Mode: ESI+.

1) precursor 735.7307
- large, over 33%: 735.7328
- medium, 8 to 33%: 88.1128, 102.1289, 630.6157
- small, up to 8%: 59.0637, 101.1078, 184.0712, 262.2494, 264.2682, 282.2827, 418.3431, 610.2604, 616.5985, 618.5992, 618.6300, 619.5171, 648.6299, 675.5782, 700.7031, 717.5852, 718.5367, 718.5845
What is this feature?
Small ions: 102.1289 C6H16N+, 101.1078 C5H13N2+, 88.1128 C5H14N+. Ranked ion formulas (unconfirmed): C47H95N2O3+ (score 0.21, explains 46%). Retention time: 8.4 min.

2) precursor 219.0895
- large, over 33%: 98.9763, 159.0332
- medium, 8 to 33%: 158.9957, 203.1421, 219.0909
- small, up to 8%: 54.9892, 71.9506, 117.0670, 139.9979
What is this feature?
Likely metal adduct ion. Confidence 0.71. Retention time: 18.1 min.

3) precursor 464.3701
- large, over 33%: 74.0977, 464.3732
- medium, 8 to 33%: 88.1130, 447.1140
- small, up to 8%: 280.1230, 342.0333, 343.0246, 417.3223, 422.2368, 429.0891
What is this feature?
Ion formula probably C28H50NO4+. A better scan would help confirm this. Retention time: 11.0 min.

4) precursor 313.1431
- large, over 33%: 91.0559, 149.0240 [C8H5O3+ (loss of C11H16O)], 313.1429 [C19H21O4+ precursor]
- medium, 8 to 33%: 205.0863 [C12H13O3+ (loss of C7H8O)]
- small, up to 8%: 65.0414, 88.1126, 239.0727
Annotation?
[M+H]+ of C19H20O4; probably Benzyl butyl phthalate, CCCCOC(=O)c1ccccc1C(=O)OCc1ccccc1 or a near isomer. A better scan would help confirm this. Confidence 0.80. Retention time: 18.1 min.
Structure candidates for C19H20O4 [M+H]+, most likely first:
- Benzyl butyl phthalate, CCCCOC(=O)c1ccccc1C(=O)OCc1ccccc1 80%
- not listed 20%

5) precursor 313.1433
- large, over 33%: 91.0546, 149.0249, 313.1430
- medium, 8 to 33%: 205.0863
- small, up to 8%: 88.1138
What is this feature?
Ion formula C19H21O4+; adduct and structure open. A better scan would help confirm this. Retention time: 7.8 min.

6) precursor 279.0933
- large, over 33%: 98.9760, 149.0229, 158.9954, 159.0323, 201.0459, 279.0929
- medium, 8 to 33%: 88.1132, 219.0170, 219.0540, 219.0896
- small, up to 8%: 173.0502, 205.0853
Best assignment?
Ion formula C18H16OP+; adduct and structure open. Much of the strong signal is not assigned to this ion. Retention time: 18.3 min.

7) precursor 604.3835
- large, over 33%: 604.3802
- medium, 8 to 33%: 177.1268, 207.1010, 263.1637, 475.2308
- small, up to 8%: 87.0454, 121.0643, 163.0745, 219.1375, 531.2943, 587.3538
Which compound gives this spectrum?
Ranked ion formulas (unconfirmed): C34H54NO8+ (score 0.73, explains 91%); C32H55NNaO8+ (score 0.14, explains 96%). Under C34H54NO8+: fragment formulas: 531.2943 C30H43O8+, 475.2308 C26H35O8+, 263.1637 C16H23O3+, 219.1375 C14H19O2+, 207.1010 C12H15O3+, 177.1268 C12H17O+, 163.0745 C10H11O2+, 121.0643 C8H9O+. Retention time: 18.9 min.

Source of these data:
Species: Homo sapiens
Run details: method: reversed-phase LC-MS, positive mode, QTOF; material: plasma; treatment: peak exercise; clinical group: scleroderma, high risk, borderline pulmonary pressures
Title: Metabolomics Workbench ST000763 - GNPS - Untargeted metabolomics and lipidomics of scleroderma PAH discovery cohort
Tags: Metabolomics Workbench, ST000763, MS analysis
